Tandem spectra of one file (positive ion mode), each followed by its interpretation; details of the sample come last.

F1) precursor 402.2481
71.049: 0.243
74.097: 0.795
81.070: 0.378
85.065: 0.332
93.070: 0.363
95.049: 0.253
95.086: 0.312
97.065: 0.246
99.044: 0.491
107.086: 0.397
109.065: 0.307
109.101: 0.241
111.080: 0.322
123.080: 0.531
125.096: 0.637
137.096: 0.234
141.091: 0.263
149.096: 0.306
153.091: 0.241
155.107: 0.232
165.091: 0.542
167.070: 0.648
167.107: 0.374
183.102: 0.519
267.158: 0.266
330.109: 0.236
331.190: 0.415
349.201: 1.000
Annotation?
Ion formula probably C20H36NO7+. RT 2.8 min.
Peak formulas, by exact mass: 71.049 C4H7O+; 81.070 C6H9+; 85.065 C5H9O+; 93.070 C7H9+; 95.049 C6H7O+; 95.086 C7H11+; 97.065 C6H9O+; 99.044 C5H7O2+; 107.086 C8H11+; 109.065 C7H9O+; 109.101 C8H13+; 111.080 C7H11O+; 137.096 C9H13O+; 141.091 C8H13O2+; 149.096 C10H13O+; 153.091 C9H13O2+; 155.107 C9H15O2+; 165.091 C10H13O2+; 167.070 C9H11O3+; 167.107 C10H15O2+; 183.102 C10H15O3+; 267.158 C15H23O4+; 331.190 C20H27O4+ loss of H9NO3; 349.201 C20H29O5+ loss of 2 H2O + NH3

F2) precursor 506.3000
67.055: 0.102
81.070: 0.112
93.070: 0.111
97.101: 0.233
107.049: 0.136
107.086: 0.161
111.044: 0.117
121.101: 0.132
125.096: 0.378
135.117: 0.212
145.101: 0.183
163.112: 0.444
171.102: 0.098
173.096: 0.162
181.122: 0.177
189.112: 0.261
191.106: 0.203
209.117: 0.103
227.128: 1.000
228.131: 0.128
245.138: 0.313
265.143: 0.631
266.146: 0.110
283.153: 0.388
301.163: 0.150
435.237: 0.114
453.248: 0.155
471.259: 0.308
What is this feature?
Ion formula probably C24H44NO10+. RT 3.0 min.
Peak formulas, by exact mass: 67.055 C5H7+; 81.070 C6H9+; 93.070 C7H9+; 97.101 C7H13+; 107.049 C7H7O+; 107.086 C8H11+; 111.044 C6H7O2+; 135.117 C10H15+; 145.101 C11H13+; 163.112 C11H15O+; 171.102 C9H15O3+; 173.096 C12H13O+; 181.122 C11H17O2+; 189.112 C9H17O4+; 191.106 C12H15O2+; 209.117 C12H17O3+; 227.128 C12H19O4+; 245.138 C12H21O5+; 265.143 C15H21O4+; 283.153 C15H23O5+; 301.163 C15H25O6+; 435.237 C24H35O7+ loss of H9NO3; 453.248 C24H37O8+ loss of 2 H2O + NH3; 471.259 C24H39O9+ loss of H2O + NH3

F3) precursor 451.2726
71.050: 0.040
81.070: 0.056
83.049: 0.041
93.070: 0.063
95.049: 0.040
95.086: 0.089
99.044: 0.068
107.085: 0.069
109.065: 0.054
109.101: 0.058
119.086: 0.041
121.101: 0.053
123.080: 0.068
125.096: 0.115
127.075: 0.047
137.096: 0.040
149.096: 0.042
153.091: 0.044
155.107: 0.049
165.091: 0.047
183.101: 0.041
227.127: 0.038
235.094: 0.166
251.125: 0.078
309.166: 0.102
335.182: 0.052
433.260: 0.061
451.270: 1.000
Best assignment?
Ion formula probably C21H40NO9+. The selected precursor is its M+1 isotope peak. RT 3.0 min.

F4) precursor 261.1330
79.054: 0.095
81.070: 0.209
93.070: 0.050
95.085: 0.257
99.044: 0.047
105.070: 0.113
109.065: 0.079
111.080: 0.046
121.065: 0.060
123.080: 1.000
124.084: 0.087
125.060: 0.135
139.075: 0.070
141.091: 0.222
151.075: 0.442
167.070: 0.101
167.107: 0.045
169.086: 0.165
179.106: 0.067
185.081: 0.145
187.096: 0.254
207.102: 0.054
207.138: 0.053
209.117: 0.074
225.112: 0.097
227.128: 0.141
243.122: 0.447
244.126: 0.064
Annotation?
Likely formula C12H20O6 ([M+H]+, ion C12H21O6+). RT 1.9 min.
Peak formulas, by exact mass: 79.054 C6H7+; 81.070 C6H9+; 93.070 C7H9+; 95.085 C7H11+; 99.044 C5H7O2+; 105.070 C8H9+; 109.065 C7H9O+; 111.080 C7H11O+; 121.065 C8H9O+; 125.060 C7H9O2+; 139.075 C8H11O2+; 141.091 C8H13O2+; 151.075 C9H11O2+; 167.070 C9H11O3+ loss of C3H10O3; 167.107 C10H15O2+ loss of C2H6O4; 169.086 C9H13O3+ loss of C3H8O3; 179.106 C11H15O2+ loss of CH6O4; 185.081 C9H13O4+ loss of C3H8O2; 187.096 C9H15O4+ loss of C3H6O2; 207.102 C12H15O3+ loss of 3 H2O; 225.112 C12H17O4+ loss of 2 H2O; 243.122 C12H19O5+ loss of H2O

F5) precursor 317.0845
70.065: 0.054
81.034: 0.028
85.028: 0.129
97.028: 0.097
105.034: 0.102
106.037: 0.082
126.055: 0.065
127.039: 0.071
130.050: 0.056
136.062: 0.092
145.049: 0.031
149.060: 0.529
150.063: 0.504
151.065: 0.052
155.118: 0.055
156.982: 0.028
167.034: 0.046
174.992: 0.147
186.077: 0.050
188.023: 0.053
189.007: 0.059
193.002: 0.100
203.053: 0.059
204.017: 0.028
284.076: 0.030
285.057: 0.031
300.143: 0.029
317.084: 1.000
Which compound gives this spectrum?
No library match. Formula: undetermined. Small ions: 130.050 C5H8NO3+, 85.028 C4H5O2+, 70.065 C4H8N+. RT 0.4 min.

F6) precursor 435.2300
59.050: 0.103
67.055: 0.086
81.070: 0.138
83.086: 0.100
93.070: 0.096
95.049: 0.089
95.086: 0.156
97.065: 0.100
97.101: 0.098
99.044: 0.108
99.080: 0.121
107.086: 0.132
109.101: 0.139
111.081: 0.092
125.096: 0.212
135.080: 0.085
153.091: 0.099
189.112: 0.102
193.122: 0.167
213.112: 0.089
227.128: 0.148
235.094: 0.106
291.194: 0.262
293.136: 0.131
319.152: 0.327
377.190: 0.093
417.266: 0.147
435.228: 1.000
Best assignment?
Ion formula probably C26H36KO3+. Another ion of the same compound would help confirm this. RT 3.0 min.
Peak formulas, by exact mass: 59.050 C3H7O+; 67.055 C5H7+; 81.070 C6H9+; 83.086 C6H11+; 93.070 C7H9+; 95.049 C6H7O+; 95.086 C7H11+; 97.065 C6H9O+; 97.101 C7H13+; 99.044 C5H7O2+; 99.080 C6H11O+; 107.086 C8H11+; 109.101 C8H13+; 111.081 C7H11O+; 135.080 C9H11O+; 153.091 C9H13O2+; 193.122 C12H17O2+; 291.194 C18H27O3+; 377.190 C23H30KO2+ loss of C3H6O; 435.228 precursor

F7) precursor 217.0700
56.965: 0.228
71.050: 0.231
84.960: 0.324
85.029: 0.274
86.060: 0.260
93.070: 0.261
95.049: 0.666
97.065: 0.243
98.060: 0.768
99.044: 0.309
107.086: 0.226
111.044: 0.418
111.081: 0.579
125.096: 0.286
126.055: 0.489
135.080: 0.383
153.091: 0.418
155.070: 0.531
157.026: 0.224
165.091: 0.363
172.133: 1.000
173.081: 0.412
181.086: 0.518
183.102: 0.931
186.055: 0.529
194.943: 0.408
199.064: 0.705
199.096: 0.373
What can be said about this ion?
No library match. Formula: undetermined. Losses from the precursor: CO2 to 173.081, C5H8O4 to 85.029. Small ions: 93.070 C7H9+, 86.060 C4H8NO+, 85.029 C4H5O2+. RT 1.0 min.

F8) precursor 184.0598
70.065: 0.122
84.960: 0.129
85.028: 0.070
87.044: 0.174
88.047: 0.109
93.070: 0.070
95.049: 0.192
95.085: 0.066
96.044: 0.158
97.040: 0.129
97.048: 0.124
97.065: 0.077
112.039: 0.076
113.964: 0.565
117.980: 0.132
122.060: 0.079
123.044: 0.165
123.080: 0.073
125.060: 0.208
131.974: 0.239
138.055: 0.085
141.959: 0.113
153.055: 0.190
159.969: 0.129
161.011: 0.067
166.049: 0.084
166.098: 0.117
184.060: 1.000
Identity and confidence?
Ion formula probably C8H10NO4+. RT 0.4 min.

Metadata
Sample origin: Homo sapiens
Instrument: Q Exactive
This injection: material: arm skin swab; extract: ethanol-water (9:1); method: C18 reverse phase, positive ESI, Q Exactive; time: day 6
Tags: SEED, untargeted metabolomics, fecal
